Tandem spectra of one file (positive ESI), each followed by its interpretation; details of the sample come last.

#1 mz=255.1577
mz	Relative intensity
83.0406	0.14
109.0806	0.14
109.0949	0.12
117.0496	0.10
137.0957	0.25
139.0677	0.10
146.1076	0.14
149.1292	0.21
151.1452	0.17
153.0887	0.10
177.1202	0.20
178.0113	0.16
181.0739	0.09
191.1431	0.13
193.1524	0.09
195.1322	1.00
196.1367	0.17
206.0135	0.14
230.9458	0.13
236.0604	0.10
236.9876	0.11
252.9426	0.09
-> Tentative composition C14H23O4+. A better scan would help confirm this. Some main peaks are unassigned, so the spectrum may be mixed. Retention time: 203 s.

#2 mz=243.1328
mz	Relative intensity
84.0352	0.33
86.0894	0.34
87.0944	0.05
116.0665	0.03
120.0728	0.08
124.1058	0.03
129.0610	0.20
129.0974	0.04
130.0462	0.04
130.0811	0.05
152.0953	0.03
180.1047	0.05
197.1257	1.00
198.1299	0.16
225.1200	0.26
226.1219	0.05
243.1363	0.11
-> Ion formula C11H19N2O4+; adduct and structure open. A better scan would help confirm this. Retention time: 111 s.

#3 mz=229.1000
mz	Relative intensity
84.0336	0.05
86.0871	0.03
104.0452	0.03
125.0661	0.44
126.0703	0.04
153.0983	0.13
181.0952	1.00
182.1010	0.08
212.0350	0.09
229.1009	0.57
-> Tentative composition C10H17N2O2S+. The call may need more than this one scan. (p = 0.80). Retention time: 110 s.
Assigned peaks: 229.1009 = C10H17N2O2S+ (precursor); 181.0952 = C9H13N2O2+ (loss of CH4S)
Ranked candidates for C10H16N2O2S [M+H]+: cyclo(methionylpropyl), CSCCC1NC(=O)C2CCCN2C1=O 0.25; none of these 0.75

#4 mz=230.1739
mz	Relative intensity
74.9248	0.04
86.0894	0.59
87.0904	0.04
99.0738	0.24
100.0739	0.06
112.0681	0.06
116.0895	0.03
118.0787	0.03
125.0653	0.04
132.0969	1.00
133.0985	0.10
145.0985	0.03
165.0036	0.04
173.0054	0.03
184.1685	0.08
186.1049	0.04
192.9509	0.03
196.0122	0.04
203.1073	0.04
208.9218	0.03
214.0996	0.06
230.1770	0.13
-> Ion formula C12H24NO3+; adduct and structure open. A better scan would help confirm this. Some main peaks are unassigned, so the spectrum may be mixed. Retention time: 192 s.

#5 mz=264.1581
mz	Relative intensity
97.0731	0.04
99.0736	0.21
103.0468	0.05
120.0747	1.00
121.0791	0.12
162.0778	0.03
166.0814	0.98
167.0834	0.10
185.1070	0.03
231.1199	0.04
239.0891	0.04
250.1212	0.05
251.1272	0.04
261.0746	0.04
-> Tentative composition C15H22NO3+. A better scan would help confirm this. Some main peaks are unassigned, so the spectrum may be mixed. Retention time: 195 s.

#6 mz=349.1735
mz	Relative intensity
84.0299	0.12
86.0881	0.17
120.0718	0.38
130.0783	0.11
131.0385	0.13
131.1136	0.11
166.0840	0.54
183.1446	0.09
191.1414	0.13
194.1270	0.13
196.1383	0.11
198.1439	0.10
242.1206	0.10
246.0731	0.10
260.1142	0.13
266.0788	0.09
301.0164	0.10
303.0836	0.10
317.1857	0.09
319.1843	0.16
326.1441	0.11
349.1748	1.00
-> Tentative composition C18H25N2O5+. A better scan would help confirm this. Retention time: 188 s.

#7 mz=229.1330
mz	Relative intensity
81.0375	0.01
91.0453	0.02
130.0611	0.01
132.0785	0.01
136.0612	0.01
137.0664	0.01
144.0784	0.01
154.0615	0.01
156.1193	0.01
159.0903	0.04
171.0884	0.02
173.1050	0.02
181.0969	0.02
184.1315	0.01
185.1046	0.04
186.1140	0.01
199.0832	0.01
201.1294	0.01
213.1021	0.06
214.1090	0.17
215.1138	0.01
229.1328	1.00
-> Tentative composition C14H17N2O+. A better scan would help confirm this. (p = 0.81). Retention time: 189 s.
Assigned peaks: 229.1328 = C14H17N2O+ (precursor); 214.1090 = C13H14N2O+•; 213.1021 = C13H13N2O+ (loss of CH4); 159.0903 = C10H11N2+ (loss of C4H6O)
Ranked candidates for C14H16N2O [M+H]+: 7-methoxy-1,2,3,4-tetrahydroacridin-9-amine, COc1ccc2nc3c(c(N)c2c1)CCCC3 0.27; none of these 0.73

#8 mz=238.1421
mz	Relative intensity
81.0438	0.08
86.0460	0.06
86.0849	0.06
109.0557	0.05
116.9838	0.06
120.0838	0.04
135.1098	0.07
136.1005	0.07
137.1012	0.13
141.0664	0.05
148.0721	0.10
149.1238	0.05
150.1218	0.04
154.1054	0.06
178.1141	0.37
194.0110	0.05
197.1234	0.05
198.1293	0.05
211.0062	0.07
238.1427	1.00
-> Tentative composition C11H21NNaO3+. A better scan would help confirm this. Retention time: 206 s.

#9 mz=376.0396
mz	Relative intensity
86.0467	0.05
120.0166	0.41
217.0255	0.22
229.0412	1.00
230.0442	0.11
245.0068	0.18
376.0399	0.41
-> Ranked ion formulas (unconfirmed): C16H11FN3O5S+ (98% of fragment height). Retention time: 155 s.

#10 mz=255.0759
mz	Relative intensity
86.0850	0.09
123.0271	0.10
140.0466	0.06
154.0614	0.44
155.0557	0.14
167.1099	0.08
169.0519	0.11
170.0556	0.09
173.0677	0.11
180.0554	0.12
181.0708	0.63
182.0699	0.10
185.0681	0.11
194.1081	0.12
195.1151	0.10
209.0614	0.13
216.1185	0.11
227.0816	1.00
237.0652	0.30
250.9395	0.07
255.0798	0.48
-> Likely formula C14H10N2O3 ([M+H]+, ion C14H11N2O3+). Retention time: 190 s.

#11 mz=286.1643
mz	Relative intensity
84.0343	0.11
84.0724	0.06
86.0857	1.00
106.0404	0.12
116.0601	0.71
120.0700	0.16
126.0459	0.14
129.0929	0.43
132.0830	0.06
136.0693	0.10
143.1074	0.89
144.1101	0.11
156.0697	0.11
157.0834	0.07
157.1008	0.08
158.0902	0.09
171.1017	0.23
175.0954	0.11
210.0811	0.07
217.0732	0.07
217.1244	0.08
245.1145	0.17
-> By mass alone: 143.1074 C8H15O2+. Retention time: 114 s.

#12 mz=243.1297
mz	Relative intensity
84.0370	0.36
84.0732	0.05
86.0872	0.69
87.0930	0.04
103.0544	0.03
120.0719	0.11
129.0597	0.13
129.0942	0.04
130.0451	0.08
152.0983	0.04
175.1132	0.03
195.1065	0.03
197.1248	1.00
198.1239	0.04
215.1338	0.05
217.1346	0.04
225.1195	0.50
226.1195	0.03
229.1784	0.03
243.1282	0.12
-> Mass differences fit H2O to 225.1195, CH2O2 to 197.1248. Retention time: 112 s.

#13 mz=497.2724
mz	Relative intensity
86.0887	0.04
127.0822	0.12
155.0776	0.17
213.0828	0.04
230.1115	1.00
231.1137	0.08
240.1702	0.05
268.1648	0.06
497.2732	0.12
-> [M+H]+ of C22H36N6O7; a weak lead is CCC(C)C(NC(=O)C1CCCN1C(=O)CN)C(=O)N1CCCC1C(=O)NC(CC(N)=O)C(=O)O or something close to it. (p = 0.52). Retention time: 111 s.
Assigned peaks: 497.2732 = C22H37N6O7+ (precursor); 268.1648 = C13H22N3O3+; 240.1702 = C12H22N3O2+
Ranked candidates for C22H36N6O7 [M+H]+: CCC(C)C(NC(=O)C1CCCN1C(=O)CN)C(=O)N1CCCC1C(=O)NC(CC(N)=O)C(=O)O 0.30; CC(C)CC(NC(=O)C1CCCN1C(=O)CN)C(=O)N1CCCC1C(=O)NC(CC(N)=O)C(=O)O (in silico) 0.10; none of these 0.60

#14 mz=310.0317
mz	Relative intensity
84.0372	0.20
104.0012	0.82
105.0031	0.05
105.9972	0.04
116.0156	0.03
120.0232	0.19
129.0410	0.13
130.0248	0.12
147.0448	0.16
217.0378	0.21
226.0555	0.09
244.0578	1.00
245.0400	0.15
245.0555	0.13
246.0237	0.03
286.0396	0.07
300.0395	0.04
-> Probably not a sample metabolite as such: calcium adduct ion, CaC8H13N3O6Na+. (p = 0.53). Retention time: 143 s.

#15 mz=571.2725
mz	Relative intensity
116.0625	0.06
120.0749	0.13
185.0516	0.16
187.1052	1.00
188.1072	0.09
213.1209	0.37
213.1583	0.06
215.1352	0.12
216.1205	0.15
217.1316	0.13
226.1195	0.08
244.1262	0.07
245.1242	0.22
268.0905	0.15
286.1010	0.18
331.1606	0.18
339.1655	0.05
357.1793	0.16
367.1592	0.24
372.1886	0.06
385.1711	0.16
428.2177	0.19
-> Likely formula C24H38N6O10 ([M+H]+, ion C24H39N6O10+). A better scan would help confirm this. (p = 0.77). Retention time: 111 s.
Assigned peaks: 428.2177 = C23H30N3O5+; 385.1711 = C16H25N4O7+; 357.1793 = C20H25N2O4+; 245.1242 = C9H17N4O4+; 244.1262 = C5H18N5O6+; 213.1583 = C11H21N2O2+; 213.1209 = C8H15N5O2+•

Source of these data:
Study organism: Homo sapiens
Acquired on: maXis
Sample metadata: setting: aerobic; strain: Staphylococcus epidermidis BCM0060; method: C18 reverse phase, positive ESI, maXis Impact HD; material: culture supernatant; medium: tryptic soy broth; extract: SPE, 100% methanol elution
Study: HMP cultures full set
Tags: bacteria, cultures, gut
Repository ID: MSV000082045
